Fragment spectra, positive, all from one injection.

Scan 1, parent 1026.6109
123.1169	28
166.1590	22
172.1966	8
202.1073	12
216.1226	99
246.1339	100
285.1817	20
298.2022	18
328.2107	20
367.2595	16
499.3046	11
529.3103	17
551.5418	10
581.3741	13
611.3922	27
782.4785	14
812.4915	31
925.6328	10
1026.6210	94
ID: Low-mass fragments fit 166.1590 C11H20N+, 123.1169 C9H15+. It comes off at 2.5 min. Energy setting: 30.

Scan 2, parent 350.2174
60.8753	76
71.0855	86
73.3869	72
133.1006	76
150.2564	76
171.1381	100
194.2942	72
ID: Tentative composition C16H32NO7+. A better scan would help confirm this. Much of the strong signal is not assigned to this ion. The spectrum may be mixed. It comes off at 2.5 min. Energy setting: 30.

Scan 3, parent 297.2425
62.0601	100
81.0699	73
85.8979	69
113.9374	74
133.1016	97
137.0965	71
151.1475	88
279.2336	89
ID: Tentative composition C18H33O3+. The spectrum may be mixed. It comes off at 2.5 min. Energy setting: 30.

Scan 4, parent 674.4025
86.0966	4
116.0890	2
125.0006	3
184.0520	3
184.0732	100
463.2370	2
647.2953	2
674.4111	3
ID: Likely the lipid PS 28:3 (C34H60NO10P, [M+H]+). A better scan would help confirm this. (p = 0.77). It comes off at 2.5 min. Energy setting: 30.
Fragment ions: 184.0732 C5H15NO4P+

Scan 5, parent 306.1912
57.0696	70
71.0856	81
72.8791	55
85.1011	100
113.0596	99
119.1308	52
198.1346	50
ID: Tentative composition C14H28NO6+. (p = 0.76) The spectrum may be mixed. It comes off at 2.5 min. Energy setting: 30.
Fragment ions: 57.0696 C4H9+ | 71.0856 C5H11+ | 85.1011 C6H13+ | 113.0596 C6H9O2+ loss of C8H19NO4

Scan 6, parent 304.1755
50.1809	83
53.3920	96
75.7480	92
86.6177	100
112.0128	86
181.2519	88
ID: Tentative composition C14H26NO6+. A better scan would help confirm this. Much of the strong signal is not assigned to this ion. It comes off at 2.5 min. Energy setting: 30.

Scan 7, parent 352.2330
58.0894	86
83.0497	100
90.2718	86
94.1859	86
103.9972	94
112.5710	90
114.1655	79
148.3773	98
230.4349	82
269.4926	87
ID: Ion formula C16H34NO7+; adduct and structure open. This ion alone may not settle the call. Much of the strong signal is not assigned to this ion. The spectrum may be mixed. It comes off at 2.5 min. Energy setting: 30.

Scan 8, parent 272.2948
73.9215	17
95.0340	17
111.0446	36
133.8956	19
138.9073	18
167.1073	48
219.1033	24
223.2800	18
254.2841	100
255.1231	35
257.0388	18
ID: Likely formula C17H37NO ([M+H]+, ion C17H38NO+). Much of the strong signal is not assigned to this ion. The spectrum may be mixed. It comes off at 2.5 min. Energy setting: 30.

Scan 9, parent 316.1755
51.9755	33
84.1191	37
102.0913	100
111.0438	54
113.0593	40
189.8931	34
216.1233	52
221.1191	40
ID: Tentative composition C15H26NO6+. A better scan would help confirm this. (p = 0.90) The spectrum may be mixed. It comes off at 2.5 min. Energy setting: 30.
Fragment ions: 102.0913 C5H12NO+ | 111.0438 C6H7O2+ | 113.0593 C6H9O2+ | 216.1233 C10H18NO4+ loss of C5H8O2

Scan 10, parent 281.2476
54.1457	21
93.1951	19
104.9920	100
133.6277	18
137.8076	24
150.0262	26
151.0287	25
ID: Tentative composition C18H33O2+. A better scan would help confirm this. Much of the strong signal is not assigned to this ion. The spectrum may be mixed. It comes off at 2.5 min. Energy setting: 30.

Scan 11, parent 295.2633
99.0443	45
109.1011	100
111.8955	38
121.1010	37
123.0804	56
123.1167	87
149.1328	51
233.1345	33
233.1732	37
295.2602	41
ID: Tentative composition C19H35O2+. (p = 0.71) The spectrum may be mixed. It comes off at 2.5 min. Energy setting: 30.
Fragment ions: 99.0443 C5H7O2+ loss of C14H28 | 109.1011 C8H13+ loss of C11H22O2 | 121.1010 C9H13+ loss of C10H22O2 | 123.0804 C8H11O+ loss of C11H24O | 123.1167 C9H15+ loss of C10H20O2 | 149.1328 C11H17+ loss of C8H18O2 | 295.2602 precursor

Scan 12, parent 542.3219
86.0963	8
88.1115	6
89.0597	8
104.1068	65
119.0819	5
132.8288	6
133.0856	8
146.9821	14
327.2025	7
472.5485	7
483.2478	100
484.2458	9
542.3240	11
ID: Likely formula C26H50NO7P ([M+Na]+, ion C26H50NNaO7P+). Likely class: Glycerophospholipids. (p = 0.95). It comes off at 2.5 min. Energy setting: 30.
Fragment ions: 86.0963 C5H12N+ | 88.1115 C5H14N+ | 104.1068 C5H14NO+ | 146.9821 C2H5NaO4P+ | 483.2478 C23H41NaO7P+ loss of C3H9N | 542.3240 precursor

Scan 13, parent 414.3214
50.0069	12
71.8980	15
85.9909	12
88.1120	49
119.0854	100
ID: Tentative composition C23H44NO5+. A better scan would help confirm this. (p = 0.87) The spectrum may be mixed. It comes off at 2.5 min. Energy setting: 30.
Fragment ions: 88.1120 C5H14N+ | 119.0854 C9H11+

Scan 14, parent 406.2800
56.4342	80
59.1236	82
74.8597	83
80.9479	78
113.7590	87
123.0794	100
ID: Tentative composition C20H40NO7+. A better scan would help confirm this. Much of the strong signal is not assigned to this ion. The spectrum may be mixed. It comes off at 2.5 min. Energy setting: 30.

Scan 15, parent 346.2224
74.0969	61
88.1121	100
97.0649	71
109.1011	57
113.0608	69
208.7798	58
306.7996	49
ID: Tentative composition C17H32NO6+. A better scan would help confirm this. (p = 0.89). It comes off at 2.5 min. Energy setting: 30.
Fragment ions: 74.0969 C4H12N+ | 88.1121 C5H14N+ | 97.0649 C6H9O+ | 109.1011 C8H13+

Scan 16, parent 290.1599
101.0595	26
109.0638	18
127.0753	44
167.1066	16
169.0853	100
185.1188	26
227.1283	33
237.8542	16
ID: Likely formula C13H20O6 ([M+NH4]+, ion C13H24NO6+). (p = 0.85). It comes off at 2.5 min. Energy setting: 30.
Fragment ions: 101.0595 C5H9O2+ loss of C8H15NO4 | 109.0638 C7H9O+ loss of C6H15NO5 | 127.0753 C7H11O2+ loss of C6H13NO4 | 167.1066 C10H15O2+ loss of C3H9NO4 | 169.0853 C9H13O3+ loss of C4H11NO3 | 227.1283 C12H19O4+ loss of CH5NO2

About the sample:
Organism: Caenorhabditis elegans
Acquired on: Thermo Orbitrap ID-X Tribrid
Run details: genotype: osm-8(dr170) mutant; medium: NGM plates with OP50, 51 mM NaCl; time: day 1 adult; method: positive mode lipidomics, C18; material: whole worms (day 1 adults); sample source: C.Elegans tissue
Title: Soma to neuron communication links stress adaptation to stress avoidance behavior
